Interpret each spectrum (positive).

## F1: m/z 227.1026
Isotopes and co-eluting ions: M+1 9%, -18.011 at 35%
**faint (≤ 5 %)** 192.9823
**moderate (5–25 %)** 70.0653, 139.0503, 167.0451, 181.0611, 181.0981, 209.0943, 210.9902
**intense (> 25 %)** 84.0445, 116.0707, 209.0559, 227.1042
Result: [M+H]+ of C10H14N2O4; probably PyroGlu-Pro, O=C1CCC(C(=O)N2CCCC2C(=O)O)N1 or a near isomer. Likely class: Carboxylic acids and derivatives. (p = 0.79). RT 1.3 min. Collision energy 32.
Candidates, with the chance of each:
- PyroGlu-Pro, O=C1CCC(C(=O)N2CCCC2C(=O)O)N1 as [M+H]+ (41%)
- Glu-Pro, NC(CCC(=O)O)C(=O)N1CCCC1C(=O)O as [M+H-H2O]+ (6%)
- not listed (53%)

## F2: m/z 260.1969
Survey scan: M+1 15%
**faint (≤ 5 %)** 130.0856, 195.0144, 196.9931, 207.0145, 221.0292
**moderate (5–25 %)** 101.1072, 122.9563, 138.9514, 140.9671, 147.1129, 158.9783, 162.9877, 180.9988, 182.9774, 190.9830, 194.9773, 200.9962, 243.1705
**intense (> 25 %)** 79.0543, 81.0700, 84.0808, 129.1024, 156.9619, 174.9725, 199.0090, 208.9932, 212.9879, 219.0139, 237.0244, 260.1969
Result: Likely formula C12H25N3O3 ([M+H]+, ion C12H26N3O3+). Much of the strong signal is not assigned to this ion. RT 1.4 min. Collision energy 32.

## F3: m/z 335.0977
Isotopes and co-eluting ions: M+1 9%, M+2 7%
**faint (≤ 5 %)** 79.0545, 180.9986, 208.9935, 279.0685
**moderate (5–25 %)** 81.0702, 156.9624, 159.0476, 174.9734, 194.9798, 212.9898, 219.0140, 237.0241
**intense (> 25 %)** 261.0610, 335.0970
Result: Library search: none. Tentative formulas, best first: C10H21N2NaO7P+ (score 0.35, explains 73%). By mass alone: 81.0702 C6H9+. RT 1.4 min. Collision energy 32.

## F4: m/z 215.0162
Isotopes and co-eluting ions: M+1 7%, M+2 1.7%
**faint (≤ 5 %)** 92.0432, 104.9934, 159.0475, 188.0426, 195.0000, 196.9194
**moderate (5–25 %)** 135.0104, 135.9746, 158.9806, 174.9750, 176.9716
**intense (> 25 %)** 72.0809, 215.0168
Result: Composition C6H8NaO7+; not identified further. This ion alone may not settle the call. RT 1.4 min. Collision energy 32.

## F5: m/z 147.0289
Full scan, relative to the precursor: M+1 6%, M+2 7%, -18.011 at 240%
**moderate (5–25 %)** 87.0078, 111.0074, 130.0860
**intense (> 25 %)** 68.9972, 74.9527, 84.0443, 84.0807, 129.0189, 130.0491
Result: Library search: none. No formula scored well. Precursor loses H2O to 129.0189, 2 H2O to 111.0074, C2H4O2 to 87.0078. By mass alone: 129.0189 C5H5O4+, 87.0078 C3H3O3+, 84.0443 C4H6NO+. Commonly read as 84.0443 (glutamate or glutamine fragment), though other structures fit. RT 1.3 min. Collision energy 32.

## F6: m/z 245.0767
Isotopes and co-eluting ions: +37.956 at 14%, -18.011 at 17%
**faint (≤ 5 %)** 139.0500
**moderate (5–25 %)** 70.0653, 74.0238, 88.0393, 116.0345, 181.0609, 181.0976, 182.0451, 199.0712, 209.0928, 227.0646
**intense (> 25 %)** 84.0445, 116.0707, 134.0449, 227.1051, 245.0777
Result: Likely formula C9H12N2O6 ([M+H]+, ion C9H13N2O6+). (p = 0.77). RT 1.4 min. Collision energy 32.
Candidates, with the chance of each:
- NC(CCC(=O)O)C(=O)NC(CC(=O)O)C(=O)O as [M+H-H2O]+ (18%)
- PyroGlu-Asp, O=C(O)CC(NC(=O)C1CCC(=O)N1)C(=O)O as [M+H]+ (13%)
- not listed (69%)

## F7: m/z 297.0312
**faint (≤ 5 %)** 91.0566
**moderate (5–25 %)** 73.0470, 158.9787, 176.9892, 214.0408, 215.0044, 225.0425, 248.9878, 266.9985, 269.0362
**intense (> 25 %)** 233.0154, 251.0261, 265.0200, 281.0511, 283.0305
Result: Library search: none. No formula scored well. Precursor loses CH2O2 to 251.0261, CH2O2 + H2O to 233.0154. The spectrum may be mixed. RT 1.4 min. Collision energy 32.

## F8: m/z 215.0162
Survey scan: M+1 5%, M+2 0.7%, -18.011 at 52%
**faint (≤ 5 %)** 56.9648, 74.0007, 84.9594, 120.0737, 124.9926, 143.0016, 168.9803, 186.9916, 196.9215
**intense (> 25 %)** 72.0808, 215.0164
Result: Composition C6H8NaO7+; not identified further. This ion alone may not settle the call. RT 1.4 min. Collision energy 32.

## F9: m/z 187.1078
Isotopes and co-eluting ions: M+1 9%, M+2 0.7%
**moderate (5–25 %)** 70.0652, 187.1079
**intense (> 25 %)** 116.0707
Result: [M+H]+ of C8H14N2O3; a weak lead is Alanyl-proline, CC(N)C(=O)N1CCCC1C(=O)O or something close to it. Likely class: Carboxylic acids and derivatives. (p = 0.69). RT 1.4 min. Collision energy 32.
Candidates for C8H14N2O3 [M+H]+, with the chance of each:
- Alanyl-proline, CC(N)C(=O)N1CCCC1C(=O)O (69%)
- 1-[2-(methylamino)acetyl]pyrrolidine-2-carboxylic acid, CNCC(=O)N1CCCC1C(=O)O (3%)
- not listed (28%)

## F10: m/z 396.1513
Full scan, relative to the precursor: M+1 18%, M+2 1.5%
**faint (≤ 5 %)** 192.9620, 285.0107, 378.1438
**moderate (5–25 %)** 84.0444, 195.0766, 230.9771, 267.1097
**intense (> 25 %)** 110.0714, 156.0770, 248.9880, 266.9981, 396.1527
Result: Likely formula C16H21N5O7 ([M+H]+, ion C16H22N5O7+). (p = 0.77). RT 1.3 min. Collision energy 32.
Candidates, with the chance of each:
- NC(CCC(=O)O)C(=O)NC(CCC(=O)O)C(=O)NC(Cc1cnc[nH]1)C(=O)O as [M+H-H2O]+ (10%)
- O=C(O)CCC(NC(=O)C1CCC(=O)N1)C(=O)NC(Cc1cnc[nH]1)C(=O)O as [M+H]+ (in silico) (10%)
- not listed (80%)

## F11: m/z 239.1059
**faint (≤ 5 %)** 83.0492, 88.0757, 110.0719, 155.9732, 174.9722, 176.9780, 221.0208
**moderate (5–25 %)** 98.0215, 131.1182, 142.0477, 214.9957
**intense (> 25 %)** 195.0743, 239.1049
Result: Best ion formula, uncertain: C8H19N2O4S+. The spectrum may be mixed. RT 1.4 min. Collision energy 32.

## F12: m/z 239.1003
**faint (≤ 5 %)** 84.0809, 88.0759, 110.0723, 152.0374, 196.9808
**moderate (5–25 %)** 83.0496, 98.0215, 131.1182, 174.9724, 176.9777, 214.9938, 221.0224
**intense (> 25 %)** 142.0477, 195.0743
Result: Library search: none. Tentative formulas, best first: C9H16N2NaO4+ (score 0.23, explains 62%). By mass alone: 131.1182 C6H15N2O+, 83.0496 C5H7O+. The spectrum may be mixed. RT 1.4 min. Collision energy 32.

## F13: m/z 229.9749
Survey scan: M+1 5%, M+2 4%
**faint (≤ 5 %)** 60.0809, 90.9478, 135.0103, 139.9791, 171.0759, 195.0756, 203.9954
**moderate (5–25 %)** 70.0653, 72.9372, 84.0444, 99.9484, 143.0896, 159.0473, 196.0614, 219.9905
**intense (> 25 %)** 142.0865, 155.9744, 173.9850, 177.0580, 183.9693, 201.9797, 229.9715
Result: Likely iron adduct ion: FeC6H8NO5+. (p = 0.86). RT 1.4 min. Collision energy 32.

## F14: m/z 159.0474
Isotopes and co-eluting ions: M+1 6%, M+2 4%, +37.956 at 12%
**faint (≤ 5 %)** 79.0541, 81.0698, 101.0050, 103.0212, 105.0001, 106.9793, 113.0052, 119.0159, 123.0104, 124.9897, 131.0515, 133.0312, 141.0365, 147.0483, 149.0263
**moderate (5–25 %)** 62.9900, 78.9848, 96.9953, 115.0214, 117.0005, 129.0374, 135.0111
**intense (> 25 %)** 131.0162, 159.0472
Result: Best ion formula, uncertain: C7H11O2S+. This ion alone may not settle the call. (p = 0.82). RT 1.4 min. Collision energy 32.

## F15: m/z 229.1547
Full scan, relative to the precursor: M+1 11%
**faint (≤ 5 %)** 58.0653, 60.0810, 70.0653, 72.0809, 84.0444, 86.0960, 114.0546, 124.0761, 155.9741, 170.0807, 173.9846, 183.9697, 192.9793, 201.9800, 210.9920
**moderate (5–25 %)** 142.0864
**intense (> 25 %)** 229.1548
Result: Best ion formula, uncertain: C11H21N2O3+. Likely class: Carboxylic acids and derivatives. (p = 0.87). RT 1.4 min. Collision energy 32.

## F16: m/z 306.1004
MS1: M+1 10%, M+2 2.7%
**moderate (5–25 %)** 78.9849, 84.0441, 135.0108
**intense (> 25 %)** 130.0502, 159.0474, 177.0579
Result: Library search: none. Tentative formulas, best first: C12H20NO6S+ (score 0.73, explains 86%). Precursor loses C5H7NO3 to 177.0579. By mass alone: 130.0502 C5H8NO3+, 84.0441 C4H6NO+. RT 1.4 min. Collision energy 32.

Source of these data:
Mass spectrometer: Thermo Q Exactive HF-X Orbitrap
Run details: run type: pooled QC; material: Seminal plasma; chromatography: Reversed phase; Acquity UPLC HSS T3 C18 (100 x 2.1mm, 1.8um)
Data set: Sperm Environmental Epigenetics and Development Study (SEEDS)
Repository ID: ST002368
